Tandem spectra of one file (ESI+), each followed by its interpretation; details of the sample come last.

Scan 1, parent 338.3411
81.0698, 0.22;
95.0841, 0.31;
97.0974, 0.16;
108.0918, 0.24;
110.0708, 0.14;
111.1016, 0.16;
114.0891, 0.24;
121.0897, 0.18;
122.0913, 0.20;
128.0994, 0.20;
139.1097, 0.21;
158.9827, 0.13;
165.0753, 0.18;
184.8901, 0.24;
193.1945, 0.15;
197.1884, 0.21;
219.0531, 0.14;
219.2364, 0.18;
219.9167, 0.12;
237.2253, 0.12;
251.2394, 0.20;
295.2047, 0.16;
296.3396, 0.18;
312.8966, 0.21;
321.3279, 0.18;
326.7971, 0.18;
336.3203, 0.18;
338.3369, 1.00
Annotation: Ion formula probably C22H44NO+. This scan alone may not settle the call. Retention time: 690 s.

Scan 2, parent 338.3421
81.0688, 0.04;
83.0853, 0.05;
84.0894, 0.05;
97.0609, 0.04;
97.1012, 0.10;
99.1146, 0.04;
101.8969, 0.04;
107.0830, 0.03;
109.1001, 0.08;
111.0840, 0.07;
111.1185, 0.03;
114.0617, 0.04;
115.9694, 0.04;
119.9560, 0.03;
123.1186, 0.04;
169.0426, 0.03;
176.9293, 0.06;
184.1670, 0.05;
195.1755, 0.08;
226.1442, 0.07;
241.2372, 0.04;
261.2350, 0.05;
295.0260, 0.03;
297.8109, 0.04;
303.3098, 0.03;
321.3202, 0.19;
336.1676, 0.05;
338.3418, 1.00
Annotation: Ion formula probably C22H44NO+. This scan alone may not settle the call. Retention time: 691 s.

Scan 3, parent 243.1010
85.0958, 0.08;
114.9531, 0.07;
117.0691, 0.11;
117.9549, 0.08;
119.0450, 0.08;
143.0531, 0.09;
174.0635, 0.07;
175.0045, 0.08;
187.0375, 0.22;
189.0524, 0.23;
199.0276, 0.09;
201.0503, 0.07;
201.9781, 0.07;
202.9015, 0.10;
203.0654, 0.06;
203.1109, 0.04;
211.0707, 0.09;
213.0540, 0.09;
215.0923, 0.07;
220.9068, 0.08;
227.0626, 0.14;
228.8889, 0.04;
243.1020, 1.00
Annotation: Ion formula probably C15H15O3+. Retention time: 692 s.

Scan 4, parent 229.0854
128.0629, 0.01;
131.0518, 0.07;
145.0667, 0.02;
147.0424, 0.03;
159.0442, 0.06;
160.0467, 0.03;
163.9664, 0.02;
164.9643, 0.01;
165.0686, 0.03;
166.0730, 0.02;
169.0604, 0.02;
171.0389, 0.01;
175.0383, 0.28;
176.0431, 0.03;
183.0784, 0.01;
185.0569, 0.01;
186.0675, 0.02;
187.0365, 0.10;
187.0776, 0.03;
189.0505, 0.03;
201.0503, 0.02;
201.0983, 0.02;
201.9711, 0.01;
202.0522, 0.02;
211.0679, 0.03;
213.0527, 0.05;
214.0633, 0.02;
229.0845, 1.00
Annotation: The ion is C14H13O3+. This scan alone may not settle the call. (p = 0.97). Retention time: 696 s.
Assigned peaks: 229.0845 = C14H13O3+ precursor; 213.0527 = C13H9O3+ (loss of CH4); 175.0383 = C10H7O3+ (loss of C4H6); 165.0686 = C13H9+ (loss of CH2O2 + H2O); 159.0442 = C10H7O2+ (loss of C4H6O)
Ranked candidates: Marmesin, CC(C)(O)C1Cc2cc3ccc(=O)oc3cc2O1 as [M+H-H2O]+ 0.09; 2-prop-1-en-2-yl-2,3-dihydrofuro[2,3-g]chromen-6-one, C=C(C)C1Cc2cc3oc(=O)ccc3cc2O1 as [M+H]+ 0.06; Aegelinol, CC1(C)Oc2cc3oc(=O)ccc3cc2CC1O as [M+H-H2O]+ 0.04; none of these 0.81

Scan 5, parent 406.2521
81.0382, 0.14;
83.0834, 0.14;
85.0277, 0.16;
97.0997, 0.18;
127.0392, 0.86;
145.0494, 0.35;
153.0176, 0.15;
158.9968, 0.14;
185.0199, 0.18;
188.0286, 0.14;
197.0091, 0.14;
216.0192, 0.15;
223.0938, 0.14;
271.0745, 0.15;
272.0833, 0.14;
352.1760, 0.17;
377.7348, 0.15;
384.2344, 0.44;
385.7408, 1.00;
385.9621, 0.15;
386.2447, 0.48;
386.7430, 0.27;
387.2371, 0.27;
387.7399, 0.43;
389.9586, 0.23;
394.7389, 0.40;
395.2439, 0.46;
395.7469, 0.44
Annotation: Precursor loses HF to 386.2447. Low-mass fragments fit 145.0494 C6H9O4+, 85.0277 C4H5O2+. No formula scored well. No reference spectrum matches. Retention time: 700 s.

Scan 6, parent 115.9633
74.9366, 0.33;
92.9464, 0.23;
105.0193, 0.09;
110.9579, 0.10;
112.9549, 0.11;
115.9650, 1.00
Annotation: Likely inorganic or metal-containing ion. This scan alone may not settle the call. (p = 0.72). Retention time: 704 s.

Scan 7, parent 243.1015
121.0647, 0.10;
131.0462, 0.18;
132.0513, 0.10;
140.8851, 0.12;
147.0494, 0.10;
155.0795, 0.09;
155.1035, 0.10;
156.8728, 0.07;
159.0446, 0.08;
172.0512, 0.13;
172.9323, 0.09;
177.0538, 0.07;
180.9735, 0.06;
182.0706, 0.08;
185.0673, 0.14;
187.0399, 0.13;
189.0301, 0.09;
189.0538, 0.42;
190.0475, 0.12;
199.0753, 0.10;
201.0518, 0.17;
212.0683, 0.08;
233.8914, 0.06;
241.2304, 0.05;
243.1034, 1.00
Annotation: Precursor loses C4H8 to 187.0399. Low-mass fragments fit 121.0647 C8H9O+. No formula scored well. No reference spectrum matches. Retention time: 705 s.

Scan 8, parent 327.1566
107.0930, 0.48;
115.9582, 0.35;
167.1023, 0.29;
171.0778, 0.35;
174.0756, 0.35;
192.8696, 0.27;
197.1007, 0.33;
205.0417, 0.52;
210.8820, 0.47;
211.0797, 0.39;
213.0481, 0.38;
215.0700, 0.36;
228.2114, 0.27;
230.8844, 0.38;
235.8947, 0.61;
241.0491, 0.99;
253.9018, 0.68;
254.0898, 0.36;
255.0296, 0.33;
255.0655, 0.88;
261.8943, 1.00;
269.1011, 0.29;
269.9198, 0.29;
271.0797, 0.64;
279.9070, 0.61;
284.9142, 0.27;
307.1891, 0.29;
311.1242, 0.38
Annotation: Low-mass fragments fit 174.0756 C7H12NO4+. No formula scored well. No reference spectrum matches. Retention time: 705 s.

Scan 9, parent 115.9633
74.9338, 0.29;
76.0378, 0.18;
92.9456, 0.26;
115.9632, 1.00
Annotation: Likely inorganic or metal-containing ion. This scan alone may not settle the call. (p = 0.76). Retention time: 710 s.

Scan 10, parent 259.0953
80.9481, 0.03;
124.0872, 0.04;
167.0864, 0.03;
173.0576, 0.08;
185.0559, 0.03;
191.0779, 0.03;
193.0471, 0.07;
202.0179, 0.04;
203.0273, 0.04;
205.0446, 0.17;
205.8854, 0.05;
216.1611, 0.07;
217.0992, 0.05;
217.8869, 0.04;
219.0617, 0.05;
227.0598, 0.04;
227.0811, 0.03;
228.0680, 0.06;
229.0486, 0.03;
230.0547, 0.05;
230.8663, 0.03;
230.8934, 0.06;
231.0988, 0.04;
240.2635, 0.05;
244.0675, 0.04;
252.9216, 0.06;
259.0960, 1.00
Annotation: Ion formula probably C15H15O4+. This scan alone may not settle the call. Retention time: 710 s.

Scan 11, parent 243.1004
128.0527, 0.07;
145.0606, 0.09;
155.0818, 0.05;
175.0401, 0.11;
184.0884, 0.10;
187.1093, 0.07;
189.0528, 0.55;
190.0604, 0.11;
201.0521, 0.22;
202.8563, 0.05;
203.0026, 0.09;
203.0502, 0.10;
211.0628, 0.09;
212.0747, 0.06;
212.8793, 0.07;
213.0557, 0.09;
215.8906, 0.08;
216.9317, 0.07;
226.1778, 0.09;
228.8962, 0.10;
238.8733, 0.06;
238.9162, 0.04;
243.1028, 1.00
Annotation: Precursor loses C3H6 to 201.0521. No formula scored well. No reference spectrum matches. Retention time: 710 s.

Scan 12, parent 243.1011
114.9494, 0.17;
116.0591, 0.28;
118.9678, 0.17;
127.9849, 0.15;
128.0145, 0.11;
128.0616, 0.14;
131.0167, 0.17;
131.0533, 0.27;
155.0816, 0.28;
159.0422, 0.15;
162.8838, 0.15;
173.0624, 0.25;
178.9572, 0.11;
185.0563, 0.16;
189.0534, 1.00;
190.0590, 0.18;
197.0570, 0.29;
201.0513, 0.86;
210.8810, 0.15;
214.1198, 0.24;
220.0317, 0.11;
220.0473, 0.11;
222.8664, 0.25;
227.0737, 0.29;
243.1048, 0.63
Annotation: The ion is C15H15O3+. Retention time: 713 s.

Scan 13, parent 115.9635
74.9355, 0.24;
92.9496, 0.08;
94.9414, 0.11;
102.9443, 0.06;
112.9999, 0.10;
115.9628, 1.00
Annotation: Likely inorganic or metal-containing ion. (p = 0.65). Retention time: 716 s.

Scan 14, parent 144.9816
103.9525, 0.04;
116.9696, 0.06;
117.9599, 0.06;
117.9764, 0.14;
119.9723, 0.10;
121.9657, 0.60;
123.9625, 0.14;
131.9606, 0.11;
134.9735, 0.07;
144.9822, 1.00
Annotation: Likely inorganic or metal-containing ion. (p = 0.80). Retention time: 716 s.

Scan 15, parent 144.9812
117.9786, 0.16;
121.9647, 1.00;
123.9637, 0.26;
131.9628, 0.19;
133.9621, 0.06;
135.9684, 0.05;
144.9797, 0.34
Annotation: Likely inorganic or metal-containing ion. (p = 0.80). Retention time: 717 s.

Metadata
Organism or sample type: Citrus sinensis
Acquired on: maXis 4G
Study design: Citrus trees in groves affected by huanglongbing (HLB, citrus greening) were sampled for leaves, roots and budwood, and extracted with ethanol for untargeted metabolomics. The design compares tissues and disease ratings across rootstocks, scions and groves.
Preparation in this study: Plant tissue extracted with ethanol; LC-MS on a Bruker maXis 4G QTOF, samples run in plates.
Run details: genotype: rootstock: 897 (Cleo x Flying Dragon Trifoliate); hlb disease rating: 2.5; material: Roots; strain: Ruby Red; health: Survivor
Study: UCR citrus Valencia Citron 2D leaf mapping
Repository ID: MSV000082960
